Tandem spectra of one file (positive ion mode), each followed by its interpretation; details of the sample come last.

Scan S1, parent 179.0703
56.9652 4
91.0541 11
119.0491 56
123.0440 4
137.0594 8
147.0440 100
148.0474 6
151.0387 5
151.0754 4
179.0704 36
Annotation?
Precursor loses CH4O to 147.0440, C2H4O2 to 119.0491. Tentatively Methyl 4-hydroxycinnamate, COC(=O)C=Cc1ccc(O)cc1 (C10H10O3, [M+H]+). Likely class: Cinnamic acids and derivatives. Elutes at 25 s.
Candidates for C10H10O3 [M+H]+, with the chance of each: 64% Methyl 4-hydroxycinnamate, COC(=O)C=Cc1ccc(O)cc1; 4% methyl (2E)-3-(3-hydroxyphenyl)acrylate, COC(=O)C=Cc1cccc(O)c1; 32% something else

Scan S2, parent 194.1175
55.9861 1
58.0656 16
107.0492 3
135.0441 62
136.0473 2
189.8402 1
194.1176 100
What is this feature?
Precursor loses C3H9N to 135.0441. Tentatively (4-carboxyphenyl)methyl-trimethylazanium, C[N+](C)(C)Cc1ccc(C(=O)O)cc1 or a related isomer (C11H16NO2, [M]+). Elutes at 3 s.
Candidates for C11H16NO2 [M]+, with the chance of each: 35% (4-carboxyphenyl)methyl-trimethylazanium, C[N+](C)(C)Cc1ccc(C(=O)O)cc1; 6% (3-carboxyphenyl)methyl-trimethylazanium, C[N+](C)(C)Cc1cccc(C(=O)O)c1; 59% something else

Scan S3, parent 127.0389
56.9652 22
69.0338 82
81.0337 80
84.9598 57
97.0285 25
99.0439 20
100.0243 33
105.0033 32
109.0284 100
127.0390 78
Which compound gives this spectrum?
Precursor loses H2O to 109.0284, CO to 99.0439, CH2O to 97.0285, CH2O2 to 81.0337. By mass alone: 109.0284 C6H5O2+, 99.0439 C5H7O2+, 97.0285 C5H5O2+, 81.0337 C5H5O+, 69.0338 C4H5O+. Elutes at 20 s.

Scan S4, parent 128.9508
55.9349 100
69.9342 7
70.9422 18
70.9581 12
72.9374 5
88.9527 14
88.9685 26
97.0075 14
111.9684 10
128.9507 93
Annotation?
Likely inorganic or metal-containing ion. Elutes at 12 s.

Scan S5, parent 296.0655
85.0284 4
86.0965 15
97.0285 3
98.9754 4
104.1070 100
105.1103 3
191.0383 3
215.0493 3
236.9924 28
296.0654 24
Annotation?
Precursor loses C3H9N to 236.9924. By mass alone: 104.1070 C5H14NO+, 86.0965 C5H12N+. Formula candidates: C11H16NNaO5P+, score 0.22. Elutes at 17 s.

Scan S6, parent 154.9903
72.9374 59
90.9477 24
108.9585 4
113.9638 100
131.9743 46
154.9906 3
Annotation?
Likely inorganic or metal-containing ion. Elutes at 6 s.

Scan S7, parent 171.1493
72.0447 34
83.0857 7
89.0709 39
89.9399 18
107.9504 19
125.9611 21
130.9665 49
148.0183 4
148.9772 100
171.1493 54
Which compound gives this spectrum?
Ion formula probably C9H19N2O+. Much of the strong signal is not assigned to this ion. Elutes at 9 s.

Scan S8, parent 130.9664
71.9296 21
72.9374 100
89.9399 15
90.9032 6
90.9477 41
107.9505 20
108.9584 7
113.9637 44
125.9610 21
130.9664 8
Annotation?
Likely inorganic or metal-containing ion. Elutes at 4 s.

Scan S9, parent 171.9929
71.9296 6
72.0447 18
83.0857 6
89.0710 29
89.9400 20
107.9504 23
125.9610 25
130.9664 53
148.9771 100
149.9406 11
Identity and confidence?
Likely inorganic or metal-containing ion. Elutes at 4 s.

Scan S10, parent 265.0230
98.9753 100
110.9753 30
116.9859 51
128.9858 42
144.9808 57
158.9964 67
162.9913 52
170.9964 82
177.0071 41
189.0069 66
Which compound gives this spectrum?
Probably not a sample metabolite as such: calcium adduct ion, CaC7H13O8+. Elutes at 15 s.

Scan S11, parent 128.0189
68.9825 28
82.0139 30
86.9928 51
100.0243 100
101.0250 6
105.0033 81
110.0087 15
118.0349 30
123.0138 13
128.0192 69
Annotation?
Probably not a sample metabolite as such: magnesium adduct ion, MgC3H6NO3+. Elutes at 14 s.

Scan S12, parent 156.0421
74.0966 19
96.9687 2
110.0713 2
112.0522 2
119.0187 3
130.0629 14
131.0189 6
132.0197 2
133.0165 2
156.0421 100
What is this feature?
Likely inorganic or metal-containing ion. A better scan would help confirm this. Elutes at 15 s.

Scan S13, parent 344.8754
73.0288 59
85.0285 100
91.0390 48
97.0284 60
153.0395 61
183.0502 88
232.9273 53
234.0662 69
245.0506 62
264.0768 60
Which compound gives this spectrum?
Likely inorganic or metal-containing ion. A better scan would help confirm this. Elutes at 15 s.

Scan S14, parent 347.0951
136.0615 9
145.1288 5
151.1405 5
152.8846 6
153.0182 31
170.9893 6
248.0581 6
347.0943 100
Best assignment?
Ion C12H20NaO10+, likely [M+Na]+ of C12H20O10; structure open. A better scan would help confirm this. Elutes at 25 s.

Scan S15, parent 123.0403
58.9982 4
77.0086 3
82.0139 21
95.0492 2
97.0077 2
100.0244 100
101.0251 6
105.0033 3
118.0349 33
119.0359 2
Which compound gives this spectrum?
Probably not a sample metabolite as such: magnesium adduct ion, MgC4H7N2O+. Elutes at 13 s.

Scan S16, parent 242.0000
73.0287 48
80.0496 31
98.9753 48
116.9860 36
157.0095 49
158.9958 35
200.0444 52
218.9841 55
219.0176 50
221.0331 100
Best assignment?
Likely inorganic or metal-containing ion. A better scan would help confirm this. Elutes at 15 s.

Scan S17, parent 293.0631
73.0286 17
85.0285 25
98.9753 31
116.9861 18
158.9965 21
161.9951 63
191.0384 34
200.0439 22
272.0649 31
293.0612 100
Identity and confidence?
Likely metal adduct ion. Elutes at 17 s.

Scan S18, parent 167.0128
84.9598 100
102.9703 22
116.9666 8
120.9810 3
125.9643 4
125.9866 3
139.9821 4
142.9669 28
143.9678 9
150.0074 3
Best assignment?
Probably not a sample metabolite as such: calcium adduct ion, CaC5H7N2O2+. Elutes at 4 s.

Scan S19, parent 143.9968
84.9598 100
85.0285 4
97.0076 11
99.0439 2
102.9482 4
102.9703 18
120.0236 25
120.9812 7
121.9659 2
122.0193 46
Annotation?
Likely inorganic or metal-containing ion. A better scan would help confirm this. Elutes at 6 s.

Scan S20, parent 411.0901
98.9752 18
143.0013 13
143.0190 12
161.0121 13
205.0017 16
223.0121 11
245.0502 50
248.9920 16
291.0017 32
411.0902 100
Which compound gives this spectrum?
Likely metal adduct ion. Elutes at 18 s.

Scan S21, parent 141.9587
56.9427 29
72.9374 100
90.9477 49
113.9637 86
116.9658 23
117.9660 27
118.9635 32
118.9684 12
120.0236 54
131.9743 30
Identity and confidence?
Likely inorganic or metal-containing ion. Elutes at 4 s.

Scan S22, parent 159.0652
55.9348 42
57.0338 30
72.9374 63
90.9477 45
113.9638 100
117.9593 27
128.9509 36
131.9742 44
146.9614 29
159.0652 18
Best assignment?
Likely inorganic or metal-containing ion. A better scan would help confirm this. Elutes at 3 s.

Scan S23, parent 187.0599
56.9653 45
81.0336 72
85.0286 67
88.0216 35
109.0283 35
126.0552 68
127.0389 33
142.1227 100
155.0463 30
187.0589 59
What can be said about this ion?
Precursor loses C2H4O2 to 127.0389. By mass alone: 127.0389 C6H7O3+, 126.0552 C6H8NO2+, 109.0283 C6H5O2+, 85.0286 C4H5O2+, 81.0336 C5H5O+. Elutes at 26 s.

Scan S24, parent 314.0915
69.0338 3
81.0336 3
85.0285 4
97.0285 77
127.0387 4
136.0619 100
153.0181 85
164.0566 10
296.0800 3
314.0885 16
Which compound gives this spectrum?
Tentatively 5'-Deoxy-5'-(methylsulfinyl)adenosine, C[S+]([O-])CC1OC(n2cnc3c(N)ncnc32)C(O)C1O or a related isomer (C11H15N5O4S, [M+H]+). Likely class: 5'-deoxyribonucleosides. Elutes at 22 s.
Candidates for C11H15N5O4S [M+H]+, with the chance of each: 15% 5'-Deoxy-5'-(methylsulfinyl)adenosine, C[S+]([O-])CC1OC(n2cnc3c(N)ncnc32)C(O)C1O; 85% something else

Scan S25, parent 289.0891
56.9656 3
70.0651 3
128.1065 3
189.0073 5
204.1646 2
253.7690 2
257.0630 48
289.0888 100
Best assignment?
Precursor loses CH4O to 257.0630. By mass alone: 70.0651 C4H8N+. Formula candidates: C16H17O3S+, score 0.09. Elutes at 27 s.

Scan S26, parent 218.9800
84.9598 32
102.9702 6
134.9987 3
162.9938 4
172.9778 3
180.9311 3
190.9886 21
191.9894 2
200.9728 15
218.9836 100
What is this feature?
Likely inorganic or metal-containing ion. Elutes at 14 s.

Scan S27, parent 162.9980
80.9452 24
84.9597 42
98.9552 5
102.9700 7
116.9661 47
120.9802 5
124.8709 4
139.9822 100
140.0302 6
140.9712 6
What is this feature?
Likely inorganic or metal-containing ion. Elutes at 5 s.

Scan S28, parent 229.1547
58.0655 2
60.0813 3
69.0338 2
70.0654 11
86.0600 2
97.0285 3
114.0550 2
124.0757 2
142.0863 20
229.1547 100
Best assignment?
Tentatively Tmap, CC(C(=O)N1CCCC1C(=O)[O-])[N+](C)(C)C (C11H21N2O3, [M]+). Likely class: Carboxylic acids and derivatives. Elutes at 21 s.
Candidates for C11H20N2O3 [M]+, with the chance of each: 68% Tmap, CC(C(=O)N1CCCC1C(=O)[O-])[N+](C)(C)C; 32% something else

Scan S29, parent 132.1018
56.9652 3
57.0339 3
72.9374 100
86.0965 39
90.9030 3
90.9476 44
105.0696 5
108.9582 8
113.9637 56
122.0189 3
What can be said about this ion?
Precursor loses CH2O2 to 86.0965. Ion C6H14NO2+, likely [M+H]+ of C6H13NO2; structure open. Much of the strong signal is not assigned to this ion. Elutes at 24 s.

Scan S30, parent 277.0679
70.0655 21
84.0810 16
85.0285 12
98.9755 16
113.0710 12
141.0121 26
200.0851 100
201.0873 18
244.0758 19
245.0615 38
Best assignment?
By mass alone: 113.0710 C5H9N2O+, 85.0285 C4H5O2+, 84.0810 C5H10N+, 70.0655 C4H8N+. Elutes at 19 s.

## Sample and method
Source given for the study: C57BL/6N
Acquired on: Q Exactive
Time: surgery
Extract: methanol-water (1:1)
Material: rodent bedding
Latitude and longitude as deposited: 42.06 N, 87.67 W
Method: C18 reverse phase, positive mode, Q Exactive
Title: ONR Primary - Stool
